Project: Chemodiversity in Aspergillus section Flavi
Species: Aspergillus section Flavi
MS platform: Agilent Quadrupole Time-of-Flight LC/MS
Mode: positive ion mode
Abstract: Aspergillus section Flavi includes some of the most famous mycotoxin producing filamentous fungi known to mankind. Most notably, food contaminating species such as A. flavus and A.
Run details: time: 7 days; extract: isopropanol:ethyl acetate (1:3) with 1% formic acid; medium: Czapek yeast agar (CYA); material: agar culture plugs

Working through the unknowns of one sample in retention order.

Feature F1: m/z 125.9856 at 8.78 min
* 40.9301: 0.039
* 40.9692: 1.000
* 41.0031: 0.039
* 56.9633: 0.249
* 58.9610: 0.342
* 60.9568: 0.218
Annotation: Likely inorganic or metal-containing ion. Confidence 0.80.

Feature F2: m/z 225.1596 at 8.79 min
* 41.0377: 0.085 (C3H5+ (C9H16N2O2 lost))
* 68.0492: 0.277 (C4H6N+ (C8H15NO2 lost))
* 79.0548: 0.111 (C6H7+ (C6H14N2O2 lost))
* 80.0490: 0.083 (C5H6N+ (C7H15NO2 lost))
* 82.0646: 0.157 (C5H8N+ (C7H13NO2 lost))
* 95.0604: 0.259 (C5H7N2+ (C7H14O2 lost))
* 96.0806: 0.070 (C6H10N+ (C6H11NO2 lost))
* 97.0872: 0.070
* 108.0674: 0.155 (C6H8N2+•)
* 109.0752: 0.272 (C6H9N2+ (C6H12O2 lost))
* 123.0540: 0.177
* 136.0629: 0.177 (C7H8N2O+•)
* 137.0704: 1.000 (C7H9N2O+ (C5H12O lost))
* 137.1062: 0.080 (C8H13N2+ (C4H8O2 lost))
* 139.0493: 0.068 (C6H7N2O2+ (C6H14 lost))
* 149.0708: 0.177
* 150.0782: 0.187 (C8H10N2O+•)
* 151.0856: 0.126 (C8H11N2O+ (C4H10O lost))
* 163.0861: 0.108 (C9H11N2O+ (C3H10O lost))
* 164.0935: 0.149 (C9H12N2O+•)
* 165.1017: 0.081 (C9H13N2O+ (C3H8O lost))
* 193.1329: 0.165 (C11H17N2O+ (CH4O lost))
Annotation: Likely formula C12H20N2O2 ([M+H]+, ion C12H21N2O2+). Likely class: Diazines. Confidence 0.85.
Chance of each structure for C12H20N2O2 [M+H]+: Aspergillic acid, CCC(C)c1cnc(CC(C)C)c(=O)n1O, p=50%; 3,6-di(butan-2-yl)-1-hydroxypyrazin-2-one, CCC(C)c1ncc(C(C)CC)n(O)c1=O, p=9%; none of these, p=41%

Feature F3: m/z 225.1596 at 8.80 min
* 41.0386: 0.109 (C3H5+ (C9H16N2O2 lost))
* 67.0413: 0.100
* 68.0492: 0.334 (C4H6N+ (C8H15NO2 lost))
* 82.0648: 0.167 (C5H8N+ (C7H13NO2 lost))
* 95.0607: 0.159 (C5H7N2+ (C7H14O2 lost))
* 96.0812: 0.111 (C6H10N+ (C6H11NO2 lost))
* 97.0877: 0.121
* 107.0606: 0.083 (C6H7N2+ (C6H14O2 lost))
* 108.0684: 0.138 (C6H8N2+•)
* 109.0759: 0.316 (C6H9N2+ (C6H12O2 lost))
* 121.0751: 0.085 (C7H9N2+ (C5H12O2 lost))
* 123.0545: 0.281 (C6H7N2O+ (C6H14O lost))
* 123.0921: 0.108 (C7H11N2+ (C5H10O2 lost))
* 136.0628: 0.302 (C7H8N2O+•)
* 137.0708: 1.000 (C7H9N2O+ (C5H12O lost))
* 139.0498: 0.100 (C6H7N2O2+ (C6H14 lost))
* 149.0713: 0.188
* 150.0785: 0.099
* 151.0861: 0.244 (C8H11N2O+ (C4H10O lost))
* 163.0856: 0.177 (C9H11N2O+ (C3H10O lost))
* 164.0947: 0.087
* 193.1334: 0.170 (C11H17N2O+ (CH4O lost))
Annotation: Likely formula C12H20N2O2 ([M+H]+, ion C12H21N2O2+). Likely class: Diazines. Confidence 0.84.
Chance of each structure for C12H20N2O2 [M+H]+: Aspergillic acid, CCC(C)c1cnc(CC(C)C)c(=O)n1O, p=50%; 3,6-di(butan-2-yl)-1-hydroxypyrazin-2-one, CCC(C)c1ncc(C(C)CC)n(O)c1=O, p=9%; none of these, p=41%

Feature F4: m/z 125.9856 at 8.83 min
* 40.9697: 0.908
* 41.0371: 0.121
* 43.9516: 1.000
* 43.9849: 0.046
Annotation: Likely inorganic or metal-containing ion. A better scan would help confirm this. Confidence 0.78.

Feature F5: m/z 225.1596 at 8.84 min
* 41.0380: 0.127 (C3H5+ (C9H16N2O2 lost))
* 68.0491: 0.345 (C4H6N+ (C8H15NO2 lost))
* 79.0540: 0.094 (C6H7+ (C6H14N2O2 lost))
* 80.0493: 0.123 (C5H6N+ (C7H15NO2 lost))
* 81.0567: 0.087
* 82.0640: 0.103 (C5H8N+ (C7H13NO2 lost))
* 95.0607: 0.196 (C5H7N2+ (C7H14O2 lost))
* 96.0804: 0.186 (C6H10N+ (C6H11NO2 lost))
* 97.0877: 0.068
* 107.0607: 0.099 (C6H7N2+ (C6H14O2 lost))
* 108.0680: 0.075
* 109.0754: 0.282 (C6H9N2+ (C6H12O2 lost))
* 122.0833: 0.082
* 123.0547: 0.142 (C6H7N2O+ (C6H14O lost))
* 136.0621: 0.285 (C7H8N2O+•)
* 137.0705: 1.000 (C7H9N2O+ (C5H12O lost))
* 149.0709: 0.215
* 150.0773: 0.076
* 151.0859: 0.240 (C8H11N2O+ (C4H10O lost))
* 163.0859: 0.166 (C9H11N2O+ (C3H10O lost))
* 164.0934: 0.207 (C9H12N2O+•)
* 193.1327: 0.152 (C11H17N2O+ (CH4O lost))
Annotation: Likely formula C12H20N2O2 ([M+H]+, ion C12H21N2O2+). Likely class: Diazines. Confidence 0.85.
Chance of each structure for C12H20N2O2 [M+H]+: Aspergillic acid, CCC(C)c1cnc(CC(C)C)c(=O)n1O, p=50%; 3,6-di(butan-2-yl)-1-hydroxypyrazin-2-one, CCC(C)c1ncc(C(C)CC)n(O)c1=O, p=9%; none of these, p=41%

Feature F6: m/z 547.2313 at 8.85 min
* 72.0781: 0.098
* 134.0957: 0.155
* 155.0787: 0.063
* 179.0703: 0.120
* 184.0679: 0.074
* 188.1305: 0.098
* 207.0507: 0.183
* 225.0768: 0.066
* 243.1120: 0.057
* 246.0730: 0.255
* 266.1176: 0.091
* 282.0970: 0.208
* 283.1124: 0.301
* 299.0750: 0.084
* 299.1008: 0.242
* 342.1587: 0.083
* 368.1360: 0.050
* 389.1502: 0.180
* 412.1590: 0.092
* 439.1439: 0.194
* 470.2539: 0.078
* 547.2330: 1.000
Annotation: Small ions: 134.0957 C9H12N+.

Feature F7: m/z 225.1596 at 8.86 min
* 55.0540: 0.068 (C4H7+ (C8H14N2O2 lost))
* 67.0411: 0.080
* 68.0490: 0.290 (C4H6N+ (C8H15NO2 lost))
* 80.0485: 0.079 (C5H6N+ (C7H15NO2 lost))
* 82.0650: 0.139 (C5H8N+ (C7H13NO2 lost))
* 95.0601: 0.162 (C5H7N2+ (C7H14O2 lost))
* 96.0801: 0.066 (C6H10N+ (C6H11NO2 lost))
* 97.0880: 0.084
* 107.0595: 0.088 (C6H7N2+ (C6H14O2 lost))
* 109.0756: 0.214 (C6H9N2+ (C6H12O2 lost))
* 123.0552: 0.130 (C6H7N2O+ (C6H14O lost))
* 123.0919: 0.078 (C7H11N2+ (C5H10O2 lost))
* 136.0620: 0.237 (C7H8N2O+•)
* 137.0705: 1.000 (C7H9N2O+ (C5H12O lost))
* 137.1066: 0.065 (C8H13N2+ (C4H8O2 lost))
* 149.0706: 0.107
* 150.0770: 0.137
* 151.0855: 0.164 (C8H11N2O+ (C4H10O lost))
* 163.0849: 0.119
* 164.0936: 0.159 (C9H12N2O+•)
* 165.1014: 0.091 (C9H13N2O+ (C3H8O lost))
* 193.1321: 0.166 (C11H17N2O+ (CH4O lost))
Annotation: Likely formula C12H20N2O2 ([M+H]+, ion C12H21N2O2+). Likely class: Diazines. Confidence 0.84.
Chance of each structure for C12H20N2O2 [M+H]+: Aspergillic acid, CCC(C)c1cnc(CC(C)C)c(=O)n1O, p=50%; 3,6-di(butan-2-yl)-1-hydroxypyrazin-2-one, CCC(C)c1ncc(C(C)CC)n(O)c1=O, p=9%; none of these, p=41%

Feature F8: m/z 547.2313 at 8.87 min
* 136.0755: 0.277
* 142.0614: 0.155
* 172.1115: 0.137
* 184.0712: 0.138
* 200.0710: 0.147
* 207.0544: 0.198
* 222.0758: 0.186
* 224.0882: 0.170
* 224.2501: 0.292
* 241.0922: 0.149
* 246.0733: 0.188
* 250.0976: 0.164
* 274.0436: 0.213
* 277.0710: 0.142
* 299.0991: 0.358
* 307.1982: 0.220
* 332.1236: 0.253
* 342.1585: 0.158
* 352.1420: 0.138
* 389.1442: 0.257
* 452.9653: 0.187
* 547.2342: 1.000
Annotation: Small ions: 172.1115 C12H14N+, 136.0755 C8H10NO+.

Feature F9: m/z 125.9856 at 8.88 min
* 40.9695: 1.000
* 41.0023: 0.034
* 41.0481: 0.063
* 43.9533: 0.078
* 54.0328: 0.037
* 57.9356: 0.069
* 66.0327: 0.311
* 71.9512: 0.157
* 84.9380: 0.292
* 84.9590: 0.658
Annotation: Likely inorganic or metal-containing ion. A better scan would help confirm this. Confidence 0.78.

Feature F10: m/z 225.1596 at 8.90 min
* 41.0384: 0.117 (C3H5+ (C9H16N2O2 lost))
* 43.0534: 0.086 (C3H7+ (C9H14N2O2 lost))
* 68.0493: 0.314 (C4H6N+ (C8H15NO2 lost))
* 80.0499: 0.095 (C5H6N+ (C7H15NO2 lost))
* 81.0570: 0.084
* 82.0647: 0.197 (C5H8N+ (C7H13NO2 lost))
* 95.0598: 0.152 (C5H7N2+ (C7H14O2 lost))
* 96.0812: 0.073 (C6H10N+ (C6H11NO2 lost))
* 107.0599: 0.175 (C6H7N2+ (C6H14O2 lost))
* 108.0676: 0.096
* 109.0758: 0.332 (C6H9N2+ (C6H12O2 lost))
* 123.0547: 0.163 (C6H7N2O+ (C6H14O lost))
* 135.0555: 0.073
* 136.0629: 0.280 (C7H8N2O+•)
* 137.0706: 1.000 (C7H9N2O+ (C5H12O lost))
* 149.0716: 0.163
* 150.0787: 0.103 (C8H10N2O+•)
* 151.0864: 0.234 (C8H11N2O+ (C4H10O lost))
* 163.0859: 0.156 (C9H11N2O+ (C3H10O lost))
* 164.0930: 0.117
* 165.1023: 0.090 (C9H13N2O+ (C3H8O lost))
* 193.1328: 0.252 (C11H17N2O+ (CH4O lost))
Annotation: Likely formula C12H20N2O2 ([M+H]+, ion C12H21N2O2+). Likely class: Diazines. Confidence 0.84.
Chance of each structure for C12H20N2O2 [M+H]+: Aspergillic acid, CCC(C)c1cnc(CC(C)C)c(=O)n1O, p=50%; 3,6-di(butan-2-yl)-1-hydroxypyrazin-2-one, CCC(C)c1ncc(C(C)CC)n(O)c1=O, p=9%; none of these, p=41%

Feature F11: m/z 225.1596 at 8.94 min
* 41.0385: 0.096 (C3H5+ (C9H16N2O2 lost))
* 42.0339: 0.067 (C2H4N+ (C10H17NO2 lost))
* 67.0409: 0.063
* 68.0492: 0.258 (C4H6N+ (C8H15NO2 lost))
* 80.0499: 0.080 (C5H6N+ (C7H15NO2 lost))
* 82.0649: 0.085 (C5H8N+ (C7H13NO2 lost))
* 95.0601: 0.136 (C5H7N2+ (C7H14O2 lost))
* 96.0809: 0.117 (C6H10N+ (C6H11NO2 lost))
* 97.0875: 0.099
* 107.0605: 0.146 (C6H7N2+ (C6H14O2 lost))
* 109.0756: 0.274 (C6H9N2+ (C6H12O2 lost))
* 123.0546: 0.273 (C6H7N2O+ (C6H14O lost))
* 136.0626: 0.283 (C7H8N2O+•)
* 137.0709: 1.000 (C7H9N2O+ (C5H12O lost))
* 137.1057: 0.088
* 149.0710: 0.126
* 150.0781: 0.097
* 151.0864: 0.193 (C8H11N2O+ (C4H10O lost))
* 163.0863: 0.129 (C9H11N2O+ (C3H10O lost))
* 164.0945: 0.167 (C9H12N2O+•)
* 165.1011: 0.123 (C9H13N2O+ (C3H8O lost))
* 193.1324: 0.158 (C11H17N2O+ (CH4O lost))
Annotation: Likely formula C12H20N2O2 ([M+H]+, ion C12H21N2O2+). Likely class: Diazines. Confidence 0.84.
Chance of each structure for C12H20N2O2 [M+H]+: Aspergillic acid, CCC(C)c1cnc(CC(C)C)c(=O)n1O, p=50%; 3,6-di(butan-2-yl)-1-hydroxypyrazin-2-one, CCC(C)c1ncc(C(C)CC)n(O)c1=O, p=9%; none of these, p=41%

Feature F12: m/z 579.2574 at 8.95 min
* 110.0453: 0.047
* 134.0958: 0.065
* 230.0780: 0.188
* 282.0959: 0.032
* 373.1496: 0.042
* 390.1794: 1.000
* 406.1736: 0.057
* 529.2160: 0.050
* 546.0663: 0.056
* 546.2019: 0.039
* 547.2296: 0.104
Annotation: Mass differences fit CH4O to 547.2296. Small ions: 134.0958 C9H12N+.

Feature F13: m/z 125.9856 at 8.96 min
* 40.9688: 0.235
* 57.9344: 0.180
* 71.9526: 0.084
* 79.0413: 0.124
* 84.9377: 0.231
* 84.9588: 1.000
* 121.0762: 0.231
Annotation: Likely inorganic or metal-containing ion. A better scan would help confirm this. Confidence 0.78.

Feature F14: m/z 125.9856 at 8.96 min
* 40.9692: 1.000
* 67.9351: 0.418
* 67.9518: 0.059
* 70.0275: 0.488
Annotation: Likely inorganic or metal-containing ion. Confidence 0.65.

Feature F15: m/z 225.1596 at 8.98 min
* 41.0382: 0.070 (C3H5+ (C9H16N2O2 lost))
* 67.0424: 0.065
* 68.0494: 0.171 (C4H6N+ (C8H15NO2 lost))
* 80.0488: 0.098 (C5H6N+ (C7H15NO2 lost))
* 82.0651: 0.090 (C5H8N+ (C7H13NO2 lost))
* 94.0648: 0.107 (C6H8N+ (C6H13NO2 lost))
* 95.0602: 0.108 (C5H7N2+ (C7H14O2 lost))
* 96.0805: 0.153 (C6H10N+ (C6H11NO2 lost))
* 108.0680: 0.090
* 109.0756: 0.177 (C6H9N2+ (C6H12O2 lost))
* 121.0762: 0.096 (C7H9N2+ (C5H12O2 lost))
* 123.0547: 0.133 (C6H7N2O+ (C6H14O lost))
* 135.0546: 0.079
* 136.0623: 0.207 (C7H8N2O+•)
* 137.0706: 1.000 (C7H9N2O+ (C5H12O lost))
* 137.1067: 0.066 (C8H13N2+ (C4H8O2 lost))
* 149.0708: 0.125
* 150.0788: 0.069
* 151.0859: 0.142 (C8H11N2O+ (C4H10O lost))
* 163.0862: 0.105 (C9H11N2O+ (C3H10O lost))
* 164.0936: 0.106 (C9H12N2O+•)
* 193.1334: 0.128 (C11H17N2O+ (CH4O lost))
Annotation: Likely formula C12H20N2O2 ([M+H]+, ion C12H21N2O2+). Likely class: Diazines. Confidence 0.84.
Chance of each structure for C12H20N2O2 [M+H]+: Aspergillic acid, CCC(C)c1cnc(CC(C)C)c(=O)n1O, p=50%; 3,6-di(butan-2-yl)-1-hydroxypyrazin-2-one, CCC(C)c1ncc(C(C)CC)n(O)c1=O, p=9%; none of these, p=41%
